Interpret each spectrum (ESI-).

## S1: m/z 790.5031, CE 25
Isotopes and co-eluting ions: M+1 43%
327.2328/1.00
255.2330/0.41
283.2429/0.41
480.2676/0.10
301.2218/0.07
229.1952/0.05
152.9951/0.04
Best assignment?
Likely formula C44H74NO9P ([M-H]-, ion C44H73NO9P-). Eluted at 7.5 min.
Structure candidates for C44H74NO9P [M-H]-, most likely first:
0.09 CCC=CCC=CCC=CCC=CCC=CCC=CCCC(=O)OC(COC(=O)CCCCCCCCCCCCCCC)COP(=O)(O)OCCNC=O (in silico)
0.03 CCC=CCC=CCC=CCC=CCC=CCC=CCCC(=O)OCC(COP(=O)(O)OCCNC(=O)CCCCCCCCCCCCC)OC(=O)CC
0.88 something else
Fragment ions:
327.2328 = C22H31O2-
283.2429 = C21H31-
255.2330 = C16H31O2-
229.1952 = C17H25-
152.9951 = C3H6O5P-

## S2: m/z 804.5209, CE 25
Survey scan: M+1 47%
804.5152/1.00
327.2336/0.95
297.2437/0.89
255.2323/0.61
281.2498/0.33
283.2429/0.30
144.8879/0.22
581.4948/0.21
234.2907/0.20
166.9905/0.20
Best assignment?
Best ion formula, uncertain: C45H75NO9P-. Eluted at 7.6 min.
Fragment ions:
804.5152 = precursor
581.4948 = C39H65O3-
327.2336 = C22H31O2-
297.2437 = C18H33O3-
283.2429 = C21H31-
255.2323 = C16H31O2-
166.9905 = C7H4O3P-

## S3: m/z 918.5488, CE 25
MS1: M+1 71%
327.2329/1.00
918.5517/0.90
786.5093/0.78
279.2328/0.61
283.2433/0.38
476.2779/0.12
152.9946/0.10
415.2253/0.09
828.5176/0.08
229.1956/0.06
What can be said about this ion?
A weak lead: PS 42:8, C48H78NO10P, [M+CH3COO]-. Eluted at 7.6 min.
Fragment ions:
918.5517 = precursor
828.5176 = C47H75NO9P-
786.5093 = C45H73NO8P-
476.2779 = C23H43NO7P-
415.2253 = C21H36O6P-
327.2329 = C22H31O2-
283.2433 = C21H31-
279.2328 = C18H31O2-
229.1956 = C17H25-

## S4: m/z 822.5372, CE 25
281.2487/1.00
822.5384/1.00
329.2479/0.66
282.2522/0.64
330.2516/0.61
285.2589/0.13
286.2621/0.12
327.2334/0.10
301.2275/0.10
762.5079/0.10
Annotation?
Best ion formula, uncertain: C46H78O10P-. Eluted at 7.6 min.

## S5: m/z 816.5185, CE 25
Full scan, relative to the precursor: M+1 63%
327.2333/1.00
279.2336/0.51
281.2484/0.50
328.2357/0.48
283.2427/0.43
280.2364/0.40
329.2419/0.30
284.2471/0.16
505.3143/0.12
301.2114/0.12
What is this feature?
Likely formula C46H76NO9P ([M-H]-, ion C46H75NO9P-). This scan alone may not settle the call. Eluted at 7.6 min.
Fragment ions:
327.2333 = C22H31O2-
283.2427 = C21H31-
281.2484 = C18H33O2-
279.2336 = C18H31O2-

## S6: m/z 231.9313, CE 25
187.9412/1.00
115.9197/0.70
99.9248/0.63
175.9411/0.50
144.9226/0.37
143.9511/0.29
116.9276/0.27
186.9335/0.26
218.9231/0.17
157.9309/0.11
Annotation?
Reads as inorganic or metal-containing ion. Eluted at 7.6 min.

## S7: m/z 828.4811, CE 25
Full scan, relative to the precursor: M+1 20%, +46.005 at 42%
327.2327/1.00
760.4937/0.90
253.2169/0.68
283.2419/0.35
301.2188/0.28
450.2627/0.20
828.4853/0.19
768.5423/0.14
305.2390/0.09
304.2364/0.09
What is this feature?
A weak lead: PE 38:7, C43H72NO8P, [M-H+HCOONa]-. Another ion of the same compound would help confirm this. Eluted at 7.6 min.
Fragment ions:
828.4853 = precursor
760.4937 = C43H71NO8P-
327.2327 = C22H31O2-
283.2419 = C21H31-
253.2169 = C16H29O2-

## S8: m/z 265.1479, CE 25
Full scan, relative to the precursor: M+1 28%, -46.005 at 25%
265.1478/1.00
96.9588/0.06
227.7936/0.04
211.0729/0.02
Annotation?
Reads as inorganic or metal-containing ion. This scan alone may not settle the call. Eluted at 7.6 min.

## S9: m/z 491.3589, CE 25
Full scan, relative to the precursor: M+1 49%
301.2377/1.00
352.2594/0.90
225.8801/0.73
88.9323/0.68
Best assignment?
Best ion formula, uncertain: C26H51O8-. This scan alone may not settle the call. Much of the strong signal is not assigned to this ion. Eluted at 7.7 min.

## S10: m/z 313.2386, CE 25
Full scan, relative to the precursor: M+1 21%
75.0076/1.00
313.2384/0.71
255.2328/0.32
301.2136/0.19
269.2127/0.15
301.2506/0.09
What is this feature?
Likely formula C18H34O4 ([M-H]-, ion C18H33O4-). Eluted at 7.7 min.

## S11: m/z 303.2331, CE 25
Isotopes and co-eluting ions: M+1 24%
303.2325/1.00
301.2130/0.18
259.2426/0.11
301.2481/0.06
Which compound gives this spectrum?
Composition C20H31O2-; not identified further. Possibly formed in the source. Eluted at 7.7 min.

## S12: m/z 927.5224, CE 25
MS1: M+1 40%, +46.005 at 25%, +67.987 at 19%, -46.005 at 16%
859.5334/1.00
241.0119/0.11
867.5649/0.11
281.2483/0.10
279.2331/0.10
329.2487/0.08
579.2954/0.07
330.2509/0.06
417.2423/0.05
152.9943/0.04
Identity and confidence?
Best ion formula, uncertain: C46H81NaO15P-. Another ion of the same compound would help confirm this. Eluted at 7.7 min.
Fragment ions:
417.2423 = C28H33O3-
329.2487 = C22H33O2-
281.2483 = C18H33O2-
279.2331 = C18H31O2-
152.9943 = CH7NaO5P-

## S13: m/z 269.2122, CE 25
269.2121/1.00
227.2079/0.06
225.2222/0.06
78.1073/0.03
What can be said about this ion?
Best ion formula, uncertain: C16H29O3-. Eluted at 7.9 min.

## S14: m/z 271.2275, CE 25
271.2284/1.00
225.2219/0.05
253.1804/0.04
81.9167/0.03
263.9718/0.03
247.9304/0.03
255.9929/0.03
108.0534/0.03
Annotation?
Composition C16H31O3-; not identified further. This scan alone may not settle the call. Eluted at 7.9 min.

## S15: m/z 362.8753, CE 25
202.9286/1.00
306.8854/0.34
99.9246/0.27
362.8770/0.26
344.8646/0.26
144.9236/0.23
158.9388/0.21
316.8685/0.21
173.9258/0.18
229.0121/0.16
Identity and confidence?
Reads as inorganic or metal-containing ion. Eluted at 7.9 min.

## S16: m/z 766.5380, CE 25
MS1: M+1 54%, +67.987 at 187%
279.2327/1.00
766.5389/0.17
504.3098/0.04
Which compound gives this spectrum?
Likely formula C43H78NO8P ([M-H]-, ion C43H77NO8P-). Eluted at 8.0 min.
Structure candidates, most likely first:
0.20 CCCCCC=CCC=CCCCCCCCC(=O)OCC(COP(=O)(O)OCCN(C)C)OC(=O)CCCCCCCC=CCC=CCCCCC as [M-H]-
0.04 CCCCCC=CCC=CCCCCCCCC(=O)OCC(OC(=O)CCCCCCCC=CCC=CCCCCC)OP(=O)(O)OCC[N+](C)(C)C as [M-H]-
0.76 something else
Fragment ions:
766.5389 = precursor
504.3098 = C25H47NO7P-
279.2327 = C18H31O2-

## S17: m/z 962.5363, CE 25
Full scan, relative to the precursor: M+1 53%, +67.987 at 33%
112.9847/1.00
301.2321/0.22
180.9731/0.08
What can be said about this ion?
Best ion formula, uncertain: C49H80F3NO12P-. Another ion of the same compound would help confirm this. Eluted at 8.0 min.

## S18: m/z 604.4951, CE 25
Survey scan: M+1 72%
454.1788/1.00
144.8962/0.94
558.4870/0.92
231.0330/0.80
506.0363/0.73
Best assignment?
Best ion formula, uncertain: C37H66NO5-. Much of the strong signal is not assigned to this ion. Eluted at 8.0 min.

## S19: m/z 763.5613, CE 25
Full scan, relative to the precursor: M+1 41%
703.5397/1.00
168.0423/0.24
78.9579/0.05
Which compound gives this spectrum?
Likely formula C39H79N2O7P ([M+HCOO]-, ion C40H80N2O9P-). Eluted at 8.0 min.
Fragment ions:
703.5397 = C38H76N2O7P-
168.0423 = C4H11NO4P-

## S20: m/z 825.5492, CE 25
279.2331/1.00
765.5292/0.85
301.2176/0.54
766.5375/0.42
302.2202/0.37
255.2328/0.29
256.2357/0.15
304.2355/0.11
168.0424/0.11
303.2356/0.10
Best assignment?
Likely the lipid PC 36:5 (C44H78NO8P, [M+HCOO]-). The selected precursor is its M+1 isotope peak. Eluted at 8.0 min.

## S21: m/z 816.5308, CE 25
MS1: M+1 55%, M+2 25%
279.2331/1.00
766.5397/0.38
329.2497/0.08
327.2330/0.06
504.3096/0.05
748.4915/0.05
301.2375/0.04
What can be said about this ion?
A weak lead: PC 36:4, C44H80NO8P, [M+Cl]-. Eluted at 8.1 min.
Fragment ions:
327.2330 = C22H31O2-
301.2375 = C17H33O4-
279.2331 = C18H31O2-

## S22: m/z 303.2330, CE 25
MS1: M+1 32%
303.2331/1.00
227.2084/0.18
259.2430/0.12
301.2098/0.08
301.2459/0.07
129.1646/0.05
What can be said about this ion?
Best ion formula, uncertain: C20H31O2-. Possibly formed in the source. Eluted at 8.1 min.

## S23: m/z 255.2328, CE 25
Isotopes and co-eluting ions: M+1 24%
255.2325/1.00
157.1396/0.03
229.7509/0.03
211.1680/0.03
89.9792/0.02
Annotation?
Best ion formula, uncertain: C16H31O2-. Possibly formed in the source. Eluted at 8.1 min.

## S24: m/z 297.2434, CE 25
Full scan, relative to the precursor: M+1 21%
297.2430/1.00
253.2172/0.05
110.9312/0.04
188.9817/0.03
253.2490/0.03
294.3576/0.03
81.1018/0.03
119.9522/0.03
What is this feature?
Best ion formula, uncertain: C18H33O3-. Eluted at 8.1 min.

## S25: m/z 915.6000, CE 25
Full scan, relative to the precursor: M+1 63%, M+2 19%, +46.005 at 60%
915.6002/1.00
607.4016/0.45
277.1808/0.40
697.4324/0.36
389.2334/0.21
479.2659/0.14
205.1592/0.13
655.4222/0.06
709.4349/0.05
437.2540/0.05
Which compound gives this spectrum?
Tentatively CC(C)(C)c1cc(CCC(=O)OCC(CO)(COC(=O)CCc2cc(C(C)(C)C)c(O)c(C(C)(C)C)c2)COC(=O)CCc2cc(C(C)(C)C)c(O)c(C(C)(C)C)c2)cc(C(C)(C)C)c1O or a related isomer (C56H84O10, [M-H]-). Likely class: Benzene and substituted derivatives. Eluted at 8.1 min.
Structure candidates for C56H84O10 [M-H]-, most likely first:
0.37 CC(C)(C)c1cc(CCC(=O)OCC(CO)(COC(=O)CCc2cc(C(C)(C)C)c(O)c(C(C)(C)C)c2)COC(=O)CCc2cc(C(C)(C)C)c(O)c(C(C)(C)C)c2)cc(C(C)(C)C)c1O
0.63 something else
Fragment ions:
915.6002 = precursor
697.4324 = C41H61O9-
655.4222 = C39H59O8-
607.4016 = C38H55O6-
479.2659 = C26H39O8-
437.2540 = C24H37O7-
389.2334 = C23H33O5-
277.1808 = C17H25O3-
205.1592 = C14H21O-

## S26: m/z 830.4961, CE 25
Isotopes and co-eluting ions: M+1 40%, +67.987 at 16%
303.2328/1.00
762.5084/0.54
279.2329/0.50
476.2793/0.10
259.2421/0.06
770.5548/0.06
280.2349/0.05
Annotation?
Likely the lipid PS 38:5 (C44H76NO10P, [M+Na-2H]-). Another ion of the same compound would help confirm this. Eluted at 8.1 min.
Fragment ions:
762.5084 = C43H73NO8P-
303.2328 = C20H31O2-
279.2329 = C18H31O2-
259.2421 = C19H31-

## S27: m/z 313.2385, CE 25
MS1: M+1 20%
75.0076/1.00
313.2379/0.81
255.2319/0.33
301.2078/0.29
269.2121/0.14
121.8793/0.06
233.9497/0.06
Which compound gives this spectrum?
Best ion formula, uncertain: C18H33O4-. Possibly formed in the source. Eluted at 8.2 min.

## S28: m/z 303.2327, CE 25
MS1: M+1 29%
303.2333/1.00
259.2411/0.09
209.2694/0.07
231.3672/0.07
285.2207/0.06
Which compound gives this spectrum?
Composition C20H31O2-; not identified further. This scan alone may not settle the call. Eluted at 8.2 min.

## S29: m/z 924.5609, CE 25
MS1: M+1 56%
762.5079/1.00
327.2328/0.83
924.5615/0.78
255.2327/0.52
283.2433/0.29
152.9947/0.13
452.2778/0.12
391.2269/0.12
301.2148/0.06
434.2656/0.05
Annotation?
Tentatively CCC=CCC=CCC=CCC=CCC=CCC=CCCC(=O)OC(COC(=O)CCCCCCCCCCCCCCC)COP(=O)(O)OCCNCC1(O)OCC(O)C(O)C1O or a related isomer (C49H84NO13P, [M-H]-). Eluted at 8.3 min.
Structure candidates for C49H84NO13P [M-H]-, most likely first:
0.64 CCC=CCC=CCC=CCC=CCC=CCC=CCCC(=O)OC(COC(=O)CCCCCCCCCCCCCCC)COP(=O)(O)OCCNCC1(O)OCC(O)C(O)C1O
0.03 CCC=CCC=CCC=CCC=CCC=CCC=CCCC(=O)OC(COC1OC(COC(=O)CCCCCCCCCCCCCCC)C(O)C(O)C1O)COP(=O)(O)OCCN (in silico)
0.33 something else
Fragment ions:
924.5615 = precursor
762.5079 = C43H73NO8P-
452.2778 = C21H43NO7P-
391.2269 = C26H31O3-
327.2328 = C22H31O2-
283.2433 = C21H31-
255.2327 = C16H31O2-
152.9947 = C3H6O5P-

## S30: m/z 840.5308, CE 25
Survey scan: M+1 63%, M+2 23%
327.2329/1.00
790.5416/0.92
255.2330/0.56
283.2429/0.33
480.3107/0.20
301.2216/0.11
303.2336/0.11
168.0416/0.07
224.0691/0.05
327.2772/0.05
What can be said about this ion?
Best ion formula, uncertain: C46H80ClNO8P-. Eluted at 8.3 min.
Fragment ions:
327.2329 = C22H31O2-
303.2336 = C20H31O2-
283.2429 = C21H31-
255.2330 = C16H31O2-

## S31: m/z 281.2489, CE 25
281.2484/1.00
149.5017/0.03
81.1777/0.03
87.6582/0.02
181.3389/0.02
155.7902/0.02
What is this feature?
Best ion formula, uncertain: C18H33O2-. Possibly formed in the source. Eluted at 8.3 min.

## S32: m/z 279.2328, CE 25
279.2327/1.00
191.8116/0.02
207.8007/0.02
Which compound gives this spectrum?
Composition C18H31O2-; not identified further. Possibly formed in the source. Eluted at 8.4 min.

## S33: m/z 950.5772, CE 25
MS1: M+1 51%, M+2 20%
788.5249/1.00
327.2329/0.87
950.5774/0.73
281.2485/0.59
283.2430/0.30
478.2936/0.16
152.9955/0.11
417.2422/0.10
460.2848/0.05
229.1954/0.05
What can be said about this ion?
Tentatively CCC=CCC=CCC=CCC=CCC=CCC=CCCC(=O)OC(COC(=O)CCCCCCCC=CCCCCCCCC)COP(=O)(O)OCCNCC1(O)OCC(O)C(O)C1O or a related isomer (C51H86NO13P, [M-H]-). Likely class: Glycerophospholipids. Eluted at 8.4 min.
Structure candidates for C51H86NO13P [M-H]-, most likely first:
0.24 CCC=CCC=CCC=CCC=CCC=CCC=CCCC(=O)OC(COC(=O)CCCCCCCC=CCCCCCCCC)COP(=O)(O)OCCNCC1(O)OCC(O)C(O)C1O
0.18 CCC=CCC=CCC=CCC=CCC=CCC=CCCC(=O)OCC(COP(=O)(O)OCCNCC1(O)OCC(O)C(O)C1O)OC(=O)CCCCCCCC=CCCCCCCCC
0.58 something else
Fragment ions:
950.5774 = precursor
788.5249 = C45H75NO8P-
478.2936 = C23H45NO7P-
460.2848 = C30H38NO3-
417.2422 = C28H33O3-
327.2329 = C22H31O2-
283.2430 = C21H31-
281.2485 = C18H33O2-
229.1954 = C17H25-
152.9955 = C3H6O5P-

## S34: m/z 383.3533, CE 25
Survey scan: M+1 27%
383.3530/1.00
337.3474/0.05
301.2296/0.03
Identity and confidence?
Best ion formula, uncertain: C24H47O3-. This scan alone may not settle the call. Eluted at 8.4 min.
Fragment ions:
383.3530 = precursor
337.3474 = C23H45O-

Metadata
Sample origin: Mus musculus
Acquired on: Thermo Q Exactive Plus Orbitrap
Run details: material: liver; treatment: 24 h fasting then N-acetylcysteine; method: negative mode, reversed phase C18; time: 3 h NAC; genotype: wild type; chromatography: Reversed phase; ACQUITY UPLC CSH C18 (100 x 2.1mm,1.7um)
Study: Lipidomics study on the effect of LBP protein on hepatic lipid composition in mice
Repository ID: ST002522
